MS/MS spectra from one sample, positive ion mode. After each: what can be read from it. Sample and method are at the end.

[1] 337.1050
81.0700 = 4 = C6H9+
93.0697 = 3 = C7H9+
95.0492 = 3 = C6H7O+
95.0856 = 3 = C7H11+
99.0444 = 8 = C5H7O2+
105.0333 = 4 = C7H5O+
107.0855 = 5 = C8H11+
109.0647 = 4 = C7H9O+
119.0853 = 3 = C9H11+
123.0804 = 5 = C8H11O+
125.0958 = 4 = C8H13O+
135.0807 = 3 = C9H11O+
145.1010 = 3 = C11H13+ (C4H9KO6 lost)
149.0595 = 4 = C9H9O2+ (C6H13KO4 lost)
149.0961 = 3 = C10H13O+ (C5H9KO5 lost)
151.0755 = 3 = C9H11O2+ (C6H11KO4 lost)
165.0908 = 4 = C10H13O2+ (C5H9KO4 lost)
191.1066 = 3 = C12H15O2+ (C3H7KO4 lost)
209.1172 = 6 = C12H17O3+ (C3H5KO3 lost)
301.1802 = 6
319.1905 = 9
337.1047 = 100 = C15H22KO6+ precursor
-> Tentative composition C15H22KO6+. Estimated probability 0.56. Eluted at 3.6 min.

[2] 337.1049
81.0701 = 4 = C6H9+
83.0859 = 3 = C6H11+
93.0700 = 4 = C7H9+
95.0492 = 4 = C6H7O+
95.0858 = 5 = C7H11+
97.0646 = 3 = C6H9O+
105.0701 = 3 = C8H9+
107.0855 = 4 = C8H11+
109.0651 = 4 = C7H9O+
111.0807 = 3 = C7H11O+
119.0856 = 3 = C9H11+
121.1012 = 3 = C9H13+
125.0963 = 4 = C8H13O+
137.0965 = 3 = C9H13O+
147.1165 = 3 = C11H15+ (C7H3NaO5 lost)
165.0909 = 3 = C10H13O2+ (C8H5NaO3 lost)
167.0706 = 31 = C9H11O3+ (C9H7NaO2 lost)
223.1329 = 5
291.1963 = 6
301.1809 = 3
319.1895 = 8
337.1051 = 100 = C18H18NaO5+ precursor
-> Tentative composition C18H18NaO5+. This scan alone may not settle the call. Estimated probability 0.81. Eluted at 3.9 min.

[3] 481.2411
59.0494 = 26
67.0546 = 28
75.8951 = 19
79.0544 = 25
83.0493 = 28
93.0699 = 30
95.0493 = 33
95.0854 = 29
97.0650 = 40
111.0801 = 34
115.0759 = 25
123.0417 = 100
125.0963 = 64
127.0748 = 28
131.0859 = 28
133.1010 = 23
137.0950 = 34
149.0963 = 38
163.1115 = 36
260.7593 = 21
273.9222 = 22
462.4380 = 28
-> By mass alone: 163.1115 C11H15O+, 149.0963 C10H13O+, 133.1010 C10H13+, 131.0859 C10H11+, 125.0963 C8H13O+, 115.0759 C6H11O2+, 97.0650 C6H9O+, 95.0854 C7H11+, 95.0493 C6H7O+, 93.0699 C7H9+, 83.0493 C5H7O+, 79.0544 C6H7+, 67.0546 C5H7+, 59.0494 C3H7O+. Candidate ion formulas, none certain: C23H38NaO9+, score 0.21. Eluted at 4.1 min.

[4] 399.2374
55.0548 = 18 = C4H7+
67.0547 = 60 = C5H7+
79.0544 = 7 = C6H7+
81.0701 = 17 = C6H9+
83.0858 = 29 = C6H11+
91.0544 = 8 = C7H7+
93.0699 = 10 = C7H9+
95.0858 = 14 = C7H11+
97.1014 = 60 = C7H13+
107.0857 = 17 = C8H11+
109.1013 = 100 = C8H13+
111.0805 = 10 = C7H11O+
123.0805 = 8 = C8H11O+
125.0962 = 78 = C8H13O+
137.0962 = 7 = C9H13O+
143.1070 = 7 = C8H15O2+
155.1070 = 9 = C9H15O2+
171.1018 = 9 = C9H15O3+
173.1177 = 23 = C9H17O3+
189.1123 = 54 = C9H17O4+
227.1279 = 21 = C12H19O4+ (C9H16O3 lost)
399.2393 = 56 = C21H35O7+ precursor
-> Likely formula C21H34O7 ([M+H]+, ion C21H35O7+). Estimated probability 0.72. Eluted at 4.2 min.

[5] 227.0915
55.0184 = 4 = C3H3O+ (C8H12O4 lost)
73.0288 = 42 = C3H5O2+ (C8H10O3 lost)
91.0391 = 2
93.0700 = 1
95.0493 = 3
121.0648 = 1
123.0441 = 11 = C7H7O2+ (C4H8O3 lost)
140.0468 = 43 = C7H8O3+•
153.0544 = 1
155.0704 = 86 = C8H11O3+ (piece *c1cc(OC)c(O)c(OC)c1)
167.0703 = 5 = C9H11O3+ (C2H4O2 lost)
171.0655 = 2
173.0813 = 3
177.0549 = 1
179.0706 = 2
181.0497 = 100 = C9H9O4+ (C2H6O lost)
209.0810 = 28 = C11H13O4+ (H2O lost)
227.0914 = 24 = C11H15O5+ precursor
-> [M+H]+ of C11H14O5, probably COc1cc(C(=O)CCO)cc(OC)c1O. Estimated probability 0.73. Eluted at 2.2 min.
Possible structures for C11H14O5 [M+H]+ (probability): COc1cc(C(=O)CCO)cc(OC)c1O: 0.73 | not listed: 0.27

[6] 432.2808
70.0656 = 8
73.0289 = 4
80.0326 = 3
87.0443 = 100 = C4H7O2+
89.0600 = 17 = C4H9O2+ (piece *CCOCCO)
113.0600 = 12 = C6H9O2+
131.0377 = 4
131.0704 = 12 = C6H11O3+
133.0861 = 13 = C6H13O3+ (piece *CCOCCOCCO)
157.0858 = 5 = C8H13O3+
175.0967 = 16 = C8H15O4+
177.1133 = 4 = C8H17O4+ (piece *CCOCCOCCOCCO)
207.1375 = 4
217.8902 = 3
219.1232 = 4 = C10H19O5+
351.2005 = 8 = C16H31O8+ (C2H11NO2 lost)
-> [M+NH4]+ of C18H38O10, probably Nonaethylene glycol, OCCOCCOCCOCCOCCOCCOCCOCCOCCO. Estimated probability 0.78. Eluted at 2.2 min.
Possible structures for C18H38O10 [M+NH4]+ (probability): Nonaethylene glycol, OCCOCCOCCOCCOCCOCCOCCOCCOCCO: 0.78 | not listed: 0.22

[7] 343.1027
69.0339 = 4 = C4H5O+
81.0338 = 12 = C5H5O+
85.0286 = 5 = C4H5O2+
95.0493 = 1
97.0285 = 2
99.0443 = 2
109.0286 = 6 = C6H5O2+
123.0439 = 2
127.0391 = 2
140.0469 = 6
153.0547 = 1
155.0703 = 5 = C8H11O3+ (C7H8O6 lost)
171.0654 = 2
181.0497 = 100 = C9H9O4+ (C6H10O5 lost)
199.0604 = 4
241.0858 = 1
325.0924 = 11 = C15H17O8+ (H2O lost)
343.1027 = 1 = C15H19O9+ precursor
-> [M+H-H2O]+ of C15H20O10; a weak lead is COc1cc(C(=O)OCC2OC(O)C(O)C(O)C2O)cc(OC)c1O or something close to it. Estimated probability 0.59. Eluted at 2.4 min.
Possible structures for C15H20O10 [M+H-H2O]+ (probability): COc1cc(C(=O)OCC2OC(O)C(O)C(O)C2O)cc(OC)c1O: 0.59 | Benzoic acid + 1O, 2MeO, O-Hex, COc1cc(C(=O)OC2OC(CO)C(O)C(O)C2O)cc(OC)c1O: 0.05 | not listed: 0.36

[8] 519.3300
81.0702 = 19 = C6H9+
83.0491 = 17 = C5H7O+
89.0599 = 38
95.0494 = 26 = C6H7O+
95.0856 = 20 = C7H11+
97.0646 = 17 = C6H9O+
105.0702 = 15 = C8H9+
107.0855 = 27 = C8H11+
109.0648 = 22 = C7H9O+
109.1011 = 20 = C8H13+
111.0808 = 21 = C7H11O+
113.0602 = 15 = C6H9O2+
121.0648 = 38 = C8H9O+
121.1010 = 26 = C9H13+
123.0808 = 19 = C8H11O+
125.0961 = 38 = C8H13O+
135.0809 = 24 = C9H11O+
191.1072 = 17 = C12H15O2+
251.1256 = 26
403.2115 = 20 = C23H31O6+ (C7H16O lost)
447.2948 = 100
461.2871 = 20
-> Tentative composition C30H47O7+. This scan alone may not settle the call. Estimated probability 0.51. Eluted at 4.0 min.
Possible structures for C30H46O7 [M+H]+ (probability): Cucurbitacin F, CC(C)(O)C=CC(=O)C(C)(O)C1C(O)CC2(C)C3CC=C4C(CC(O)C(O)C4(C)C)C3(C)C(=O)CC12C: 0.11 | not listed: 0.89

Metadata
Species: Homo sapiens
Instrument: Q Exactive
Treatment: bacteriophage therapy with antibiotics
Time: day 19
Method: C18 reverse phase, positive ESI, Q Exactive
Material: saliva swab
Clinical group: Staphylococcus aureus device infection
Extract: methanol-water (4:1)
Data set: Bacteriophage
